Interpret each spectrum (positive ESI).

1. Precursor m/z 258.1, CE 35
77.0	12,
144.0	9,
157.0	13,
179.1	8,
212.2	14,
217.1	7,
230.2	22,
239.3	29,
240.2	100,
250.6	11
Tentative composition C14H12NO4+. This ion alone may not settle the call. Observed at 4305 s.

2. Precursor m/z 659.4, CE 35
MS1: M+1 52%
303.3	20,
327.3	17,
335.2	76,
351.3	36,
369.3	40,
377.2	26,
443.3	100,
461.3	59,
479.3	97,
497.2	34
Tentative composition C33H55O13+. This spectrum alone may not be enough to confirm it. Observed at 4315 s.

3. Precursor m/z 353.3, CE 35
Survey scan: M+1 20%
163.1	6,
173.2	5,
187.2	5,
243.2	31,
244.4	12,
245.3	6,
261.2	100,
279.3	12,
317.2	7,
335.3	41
Tentative composition C21H37O4+. This spectrum alone may not be enough to confirm it. Observed at 4314 s.

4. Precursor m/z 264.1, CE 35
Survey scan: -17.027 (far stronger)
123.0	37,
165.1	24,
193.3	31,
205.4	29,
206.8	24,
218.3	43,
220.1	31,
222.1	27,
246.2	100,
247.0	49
Tentative composition C13H14NO5+. This ion alone may not settle the call. Observed at 4293 s.

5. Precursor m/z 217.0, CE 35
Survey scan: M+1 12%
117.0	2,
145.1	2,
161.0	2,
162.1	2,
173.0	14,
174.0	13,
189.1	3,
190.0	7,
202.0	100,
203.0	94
Ion formula C12H9O4+; adduct and structure open. This scan alone may not settle the call. Observed at 4294 s.

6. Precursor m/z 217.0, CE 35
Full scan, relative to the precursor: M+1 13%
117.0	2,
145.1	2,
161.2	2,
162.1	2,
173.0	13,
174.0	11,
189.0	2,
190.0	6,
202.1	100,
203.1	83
Ion formula C12H9O4+; adduct and structure open. This scan alone may not settle the call. Observed at 4296 s.

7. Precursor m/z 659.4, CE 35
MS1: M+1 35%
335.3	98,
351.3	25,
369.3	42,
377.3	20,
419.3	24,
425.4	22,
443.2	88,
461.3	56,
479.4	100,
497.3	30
Tentative composition C33H55O13+. This spectrum alone may not be enough to confirm it. Observed at 4313 s.

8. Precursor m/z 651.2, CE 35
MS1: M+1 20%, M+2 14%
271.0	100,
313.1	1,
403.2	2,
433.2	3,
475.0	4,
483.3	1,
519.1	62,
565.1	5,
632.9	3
Ion formula C29H31O17+; adduct and structure open. This scan alone may not settle the call. Observed at 4306 s.

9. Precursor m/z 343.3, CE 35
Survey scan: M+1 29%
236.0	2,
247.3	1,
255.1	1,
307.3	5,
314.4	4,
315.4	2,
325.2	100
Tentative composition C20H39O2S+. This spectrum alone may not be enough to confirm it. Observed at 4301 s.

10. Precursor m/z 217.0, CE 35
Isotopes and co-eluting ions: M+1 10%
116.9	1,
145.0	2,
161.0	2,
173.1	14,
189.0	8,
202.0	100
Ion formula C12H9O4+; adduct and structure open. This scan alone may not settle the call. Observed at 4292 s.

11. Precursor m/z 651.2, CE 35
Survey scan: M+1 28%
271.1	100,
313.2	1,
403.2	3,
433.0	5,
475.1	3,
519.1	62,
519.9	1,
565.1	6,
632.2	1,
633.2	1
Ion formula C29H31O17+; adduct and structure open. This scan alone may not settle the call. Observed at 4304 s.

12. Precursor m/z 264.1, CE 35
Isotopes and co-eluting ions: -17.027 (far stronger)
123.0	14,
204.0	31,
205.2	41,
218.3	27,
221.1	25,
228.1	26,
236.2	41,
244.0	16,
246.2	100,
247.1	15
Tentative composition C13H14NO5+. This ion alone may not settle the call. Observed at 4298 s.

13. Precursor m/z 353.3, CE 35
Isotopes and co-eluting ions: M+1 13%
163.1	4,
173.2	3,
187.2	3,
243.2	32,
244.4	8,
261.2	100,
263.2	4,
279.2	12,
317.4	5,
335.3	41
Tentative composition C21H37O4+. This spectrum alone may not be enough to confirm it. Observed at 4317 s.

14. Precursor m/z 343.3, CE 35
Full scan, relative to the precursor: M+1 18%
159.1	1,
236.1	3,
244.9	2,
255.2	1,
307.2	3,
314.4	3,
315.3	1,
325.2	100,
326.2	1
Tentative composition C20H39O2S+. This spectrum alone may not be enough to confirm it. Observed at 4302 s.

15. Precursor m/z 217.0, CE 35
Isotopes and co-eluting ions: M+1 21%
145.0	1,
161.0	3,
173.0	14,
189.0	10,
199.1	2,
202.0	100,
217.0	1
Tentative composition C12H9O4+. This spectrum alone may not be enough to confirm it. Observed at 4290 s.

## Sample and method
Listed for the study as a whole: Petroselinum crispum, blank sample
Mass spectrometer: LTQ-FT (Thermo Fisher Scientific)
Sample metadata: organism: Petroselinum crispum; treatment: greenhouse grown, 15N labeled; cultivar: Paramount; tissue: shoot
Dataset: LC-MS analysis of parsley
